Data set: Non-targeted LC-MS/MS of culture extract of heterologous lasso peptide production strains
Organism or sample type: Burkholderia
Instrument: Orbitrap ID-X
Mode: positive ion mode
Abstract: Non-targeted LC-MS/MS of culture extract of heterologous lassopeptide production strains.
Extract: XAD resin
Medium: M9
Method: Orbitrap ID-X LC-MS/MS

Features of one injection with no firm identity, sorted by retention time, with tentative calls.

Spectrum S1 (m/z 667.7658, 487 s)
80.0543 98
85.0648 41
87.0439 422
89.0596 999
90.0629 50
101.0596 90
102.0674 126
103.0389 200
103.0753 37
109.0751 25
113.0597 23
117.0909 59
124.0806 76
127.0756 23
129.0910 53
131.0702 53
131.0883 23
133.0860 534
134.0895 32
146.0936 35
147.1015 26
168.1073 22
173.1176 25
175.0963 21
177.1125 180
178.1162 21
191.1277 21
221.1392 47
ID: Fragments with one fitting formula: 131.0702 C6H11O3+, 129.0910 C7H13O2+, 117.0909 C6H13O2+, 103.0389 C4H7O3+, 101.0596 C5H9O2+, 89.0596 C4H9O2+, 87.0439 C4H7O2+.

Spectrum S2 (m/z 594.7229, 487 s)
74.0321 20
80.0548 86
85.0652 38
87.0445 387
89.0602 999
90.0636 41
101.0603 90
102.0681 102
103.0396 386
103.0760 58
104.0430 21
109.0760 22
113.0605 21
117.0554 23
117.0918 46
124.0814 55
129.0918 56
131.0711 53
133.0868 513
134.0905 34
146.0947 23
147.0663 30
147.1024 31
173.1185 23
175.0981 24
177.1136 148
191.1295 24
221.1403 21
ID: Fragments with one fitting formula: 89.0602 C4H9O2+, 87.0445 C4H7O2+.

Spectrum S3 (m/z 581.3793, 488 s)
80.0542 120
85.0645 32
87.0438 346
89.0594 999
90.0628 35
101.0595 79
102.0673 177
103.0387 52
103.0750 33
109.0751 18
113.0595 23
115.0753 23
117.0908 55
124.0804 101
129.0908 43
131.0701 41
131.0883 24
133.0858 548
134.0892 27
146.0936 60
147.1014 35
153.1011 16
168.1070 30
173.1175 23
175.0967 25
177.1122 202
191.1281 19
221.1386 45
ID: Fragments with one fitting formula: 117.0908 C6H13O2+, 103.0387 C4H7O3+, 101.0595 C5H9O2+, 89.0594 C4H9O2+, 87.0438 C4H7O2+.

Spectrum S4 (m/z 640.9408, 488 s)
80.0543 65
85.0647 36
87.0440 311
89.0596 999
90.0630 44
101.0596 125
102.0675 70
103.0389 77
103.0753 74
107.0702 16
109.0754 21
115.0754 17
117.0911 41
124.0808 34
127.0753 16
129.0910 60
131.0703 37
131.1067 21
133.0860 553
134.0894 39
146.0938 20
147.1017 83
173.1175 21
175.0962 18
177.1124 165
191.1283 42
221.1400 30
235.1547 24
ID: Fragments with one fitting formula: 147.1017 C7H15O3+, 129.0910 C7H13O2+, 103.0753 C5H11O2+, 103.0389 C4H7O3+, 101.0596 C5H9O2+, 89.0596 C4H9O2+, 87.0440 C4H7O2+.

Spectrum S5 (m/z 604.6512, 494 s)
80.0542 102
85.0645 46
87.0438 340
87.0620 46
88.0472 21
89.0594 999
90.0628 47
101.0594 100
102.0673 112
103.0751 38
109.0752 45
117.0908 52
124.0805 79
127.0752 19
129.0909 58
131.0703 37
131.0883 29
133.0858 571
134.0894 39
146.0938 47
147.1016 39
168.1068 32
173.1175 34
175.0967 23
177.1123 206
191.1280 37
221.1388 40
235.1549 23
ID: Fragments with one fitting formula: 129.0909 C7H13O2+, 117.0908 C6H13O2+, 101.0594 C5H9O2+, 89.0594 C4H9O2+, 87.0438 C4H7O2+.

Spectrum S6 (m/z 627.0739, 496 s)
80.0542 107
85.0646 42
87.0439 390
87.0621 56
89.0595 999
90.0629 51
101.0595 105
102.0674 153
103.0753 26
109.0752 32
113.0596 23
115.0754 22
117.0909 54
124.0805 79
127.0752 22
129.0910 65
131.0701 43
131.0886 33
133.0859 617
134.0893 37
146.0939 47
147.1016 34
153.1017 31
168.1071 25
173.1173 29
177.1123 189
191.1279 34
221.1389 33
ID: Fragments with one fitting formula: 129.0910 C7H13O2+, 117.0909 C6H13O2+, 101.0595 C5H9O2+, 89.0595 C4H9O2+, 87.0439 C4H7O2+.

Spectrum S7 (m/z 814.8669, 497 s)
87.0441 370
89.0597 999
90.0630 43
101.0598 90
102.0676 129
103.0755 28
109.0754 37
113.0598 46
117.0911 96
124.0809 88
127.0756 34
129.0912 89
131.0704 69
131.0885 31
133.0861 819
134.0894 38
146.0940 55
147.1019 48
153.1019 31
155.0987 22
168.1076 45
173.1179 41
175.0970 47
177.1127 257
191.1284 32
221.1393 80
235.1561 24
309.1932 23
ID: Fragments with one fitting formula: 131.0704 C6H11O3+, 129.0912 C7H13O2+, 117.0911 C6H13O2+, 101.0598 C5H9O2+, 89.0597 C4H9O2+, 87.0441 C4H7O2+.

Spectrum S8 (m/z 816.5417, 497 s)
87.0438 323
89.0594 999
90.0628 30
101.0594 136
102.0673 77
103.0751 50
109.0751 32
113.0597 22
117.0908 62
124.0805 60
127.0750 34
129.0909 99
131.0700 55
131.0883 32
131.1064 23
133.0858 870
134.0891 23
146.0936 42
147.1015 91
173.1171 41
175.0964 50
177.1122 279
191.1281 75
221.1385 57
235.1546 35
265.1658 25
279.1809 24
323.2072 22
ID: Fragments with one fitting formula: 147.1015 C7H15O3+, 131.0700 C6H11O3+, 129.0909 C7H13O2+, 117.0908 C6H13O2+, 103.0751 C5H11O2+, 101.0594 C5H9O2+, 89.0594 C4H9O2+, 87.0438 C4H7O2+.

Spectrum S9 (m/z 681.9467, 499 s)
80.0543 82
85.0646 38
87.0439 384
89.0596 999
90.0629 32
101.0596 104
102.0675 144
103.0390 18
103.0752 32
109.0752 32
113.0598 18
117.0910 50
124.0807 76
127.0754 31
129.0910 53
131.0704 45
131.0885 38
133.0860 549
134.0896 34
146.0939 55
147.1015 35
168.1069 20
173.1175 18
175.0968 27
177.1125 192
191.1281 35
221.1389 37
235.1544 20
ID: Fragments with one fitting formula: 129.0910 C7H13O2+, 101.0596 C5H9O2+, 89.0596 C4H9O2+, 87.0439 C4H7O2+.

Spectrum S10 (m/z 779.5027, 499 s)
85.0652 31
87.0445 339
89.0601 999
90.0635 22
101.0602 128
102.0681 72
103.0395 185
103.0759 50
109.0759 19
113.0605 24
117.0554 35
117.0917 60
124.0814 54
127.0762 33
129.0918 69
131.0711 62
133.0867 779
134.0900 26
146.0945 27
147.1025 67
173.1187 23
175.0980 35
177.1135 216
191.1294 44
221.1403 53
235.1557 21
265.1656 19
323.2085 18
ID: Fragments with one fitting formula: 103.0395 C4H7O3+, 101.0602 C5H9O2+, 89.0601 C4H9O2+, 87.0445 C4H7O2+.

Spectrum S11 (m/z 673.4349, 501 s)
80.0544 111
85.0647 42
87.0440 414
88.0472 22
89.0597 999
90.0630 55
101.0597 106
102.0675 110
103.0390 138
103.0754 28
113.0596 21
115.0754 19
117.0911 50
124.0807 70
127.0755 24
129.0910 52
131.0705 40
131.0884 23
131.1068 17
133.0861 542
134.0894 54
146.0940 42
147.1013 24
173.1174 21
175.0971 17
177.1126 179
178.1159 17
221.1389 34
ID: Formula candidates: C36H65O9S+, score 0.64. If right, neutral C36H64O9S, [M+H]+. Assuming C36H65O9S+: assigned ions: 131.0705 C6H11O3+, 129.0910 C7H13O2+, 117.0911 C6H13O2+, 103.0390 C4H7O3+, 101.0597 C5H9O2+, 87.0440 C4H7O2+, 85.0647 C5H9O+.

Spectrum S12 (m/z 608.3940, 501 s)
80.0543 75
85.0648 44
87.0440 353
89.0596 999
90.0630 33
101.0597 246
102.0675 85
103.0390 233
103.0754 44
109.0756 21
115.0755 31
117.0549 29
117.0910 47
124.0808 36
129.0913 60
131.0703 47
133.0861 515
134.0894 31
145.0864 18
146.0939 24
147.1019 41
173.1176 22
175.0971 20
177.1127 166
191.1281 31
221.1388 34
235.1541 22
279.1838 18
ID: Formula candidates: C30H59NO9P+, score 0.55. If right, neutral C30H58NO9P, [M+H]+. Assuming C30H59NO9P+: peaks explained: 147.1019 C7H15O3+, 131.0703 C6H11O3+, 129.0913 C7H13O2+, 117.0910 C6H13O2+, 103.0754 C5H11O2+, 103.0390 C4H7O3+, 101.0597 C5H9O2+, 89.0596 C4H9O2+, 87.0440 C4H7O2+, 85.0648 C5H9O+.

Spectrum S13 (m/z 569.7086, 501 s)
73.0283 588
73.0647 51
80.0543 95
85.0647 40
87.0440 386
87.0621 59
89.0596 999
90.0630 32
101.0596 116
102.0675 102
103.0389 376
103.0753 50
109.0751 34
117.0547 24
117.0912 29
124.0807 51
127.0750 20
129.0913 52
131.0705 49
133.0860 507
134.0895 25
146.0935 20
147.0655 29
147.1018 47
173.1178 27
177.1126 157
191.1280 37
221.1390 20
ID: Fragments with one fitting formula: 129.0913 C7H13O2+, 103.0753 C5H11O2+, 103.0389 C4H7O3+, 101.0596 C5H9O2+, 89.0596 C4H9O2+, 87.0440 C4H7O2+, 73.0647 C4H9O+, 73.0283 C3H5O2+.

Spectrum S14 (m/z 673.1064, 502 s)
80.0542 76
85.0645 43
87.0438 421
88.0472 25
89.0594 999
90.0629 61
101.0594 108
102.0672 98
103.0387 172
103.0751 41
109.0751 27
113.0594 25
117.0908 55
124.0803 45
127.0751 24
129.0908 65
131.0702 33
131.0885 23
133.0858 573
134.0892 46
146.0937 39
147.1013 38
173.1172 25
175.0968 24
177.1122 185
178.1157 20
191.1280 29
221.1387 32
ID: Formula candidates: C30H25O18+, score 0.53; C27H29O18S+, score 0.09. If right, neutral C30H24O18, [M+H]+. Assuming C30H25O18+: fragments: 129.0908 C7H13O2+, 117.0908 C6H13O2+, 103.0751 C5H11O2+, 103.0387 C4H7O3+, 101.0594 C5H9O2+, 89.0594 C4H9O2+, 87.0438 C4H7O2+, 85.0645 C5H9O+.

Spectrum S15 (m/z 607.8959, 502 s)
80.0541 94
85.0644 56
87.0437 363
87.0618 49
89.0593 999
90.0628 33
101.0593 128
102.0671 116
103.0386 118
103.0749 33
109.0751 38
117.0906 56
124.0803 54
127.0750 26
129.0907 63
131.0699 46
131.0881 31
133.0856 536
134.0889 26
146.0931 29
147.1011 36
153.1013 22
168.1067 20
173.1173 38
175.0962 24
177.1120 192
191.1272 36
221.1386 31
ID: Fragments with one fitting formula: 129.0907 C7H13O2+, 117.0906 C6H13O2+, 103.0386 C4H7O3+, 101.0593 C5H9O2+, 89.0593 C4H9O2+, 87.0437 C4H7O2+, 85.0644 C5H9O+.

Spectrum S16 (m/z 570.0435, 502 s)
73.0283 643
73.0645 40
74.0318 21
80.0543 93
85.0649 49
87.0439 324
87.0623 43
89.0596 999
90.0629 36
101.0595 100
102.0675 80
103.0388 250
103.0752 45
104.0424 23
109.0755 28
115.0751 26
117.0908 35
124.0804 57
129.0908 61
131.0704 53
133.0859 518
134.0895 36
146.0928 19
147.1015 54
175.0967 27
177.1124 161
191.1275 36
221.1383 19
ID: Fragments with one fitting formula: 147.1015 C7H15O3+, 131.0704 C6H11O3+, 129.0908 C7H13O2+, 103.0388 C4H7O3+, 101.0595 C5H9O2+, 89.0596 C4H9O2+, 87.0439 C4H7O2+, 73.0283 C3H5O2+.

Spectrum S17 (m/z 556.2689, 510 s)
73.0284 438 C3H5O2+
80.0544 59
81.0699 57 C6H9+
87.0441 239 C4H7O2+
89.0597 640
93.0700 60 C7H9+
98.0601 441 C5H8NO+
99.0441 61 C5H7O2+
101.0598 84 C5H9O2+
110.0965 179 C7H12N+
119.0856 56 C9H11+
128.1071 209 C7H14NO+
133.0861 351
145.0054 117 C6H6ClO2+
145.1014 79 C11H13+
147.1171 58 C11H15+
154.0865 305 C8H12NO2+
159.1173 85 C12H15+
177.1125 100
180.1386 159 C11H18NO+
185.1331 77 C14H17+
208.1337 111 C12H18NO2+
268.1553 150 C14H22NO4+
316.2281 238 C20H30NO2+
398.2708 63
442.2599 80 C26H36NO5+
478.2361 112 C26H37ClNO5+ (C2H6O3 lost)
496.2466 999 C26H39ClNO6+ (C2H4O2 lost)
ID: C28H43ClNO8+; most likely C28H42ClNO8 as [M+H]+. No structure assigned. Estimated probability 0.88.
Ranked candidates for C28H42ClNO8 [M+H]+: Spliceostatin F, CC(=O)OC(C)C=CC(=O)NC1CC(C)C(CC=C(C)C=CC2CC(O)(CCl)CC(CC(=O)O)O2)OC1C, p=0.17; not listed, p=0.83

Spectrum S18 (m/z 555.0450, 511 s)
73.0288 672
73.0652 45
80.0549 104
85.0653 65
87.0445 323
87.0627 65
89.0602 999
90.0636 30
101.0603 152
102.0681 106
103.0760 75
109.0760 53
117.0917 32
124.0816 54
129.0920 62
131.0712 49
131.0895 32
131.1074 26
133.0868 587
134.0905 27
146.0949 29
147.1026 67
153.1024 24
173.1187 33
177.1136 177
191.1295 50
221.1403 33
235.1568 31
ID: Fragments with one fitting formula: 109.0760 C6H9N2+, 101.0603 C5H9O2+, 89.0602 C4H9O2+, 87.0445 C4H7O2+, 85.0653 C5H9O+, 73.0288 C3H5O2+.

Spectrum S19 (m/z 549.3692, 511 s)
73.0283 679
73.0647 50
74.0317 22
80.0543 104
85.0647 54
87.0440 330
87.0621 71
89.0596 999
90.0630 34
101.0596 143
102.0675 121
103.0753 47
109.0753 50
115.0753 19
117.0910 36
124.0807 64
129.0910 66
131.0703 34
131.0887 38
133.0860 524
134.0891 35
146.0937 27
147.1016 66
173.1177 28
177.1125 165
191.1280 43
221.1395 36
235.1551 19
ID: Fragments with one fitting formula: 147.1016 C7H15O3+, 129.0910 C7H13O2+, 101.0596 C5H9O2+, 89.0596 C4H9O2+, 87.0440 C4H7O2+, 85.0647 C5H9O+, 73.0647 C4H9O+, 73.0283 C3H5O2+.
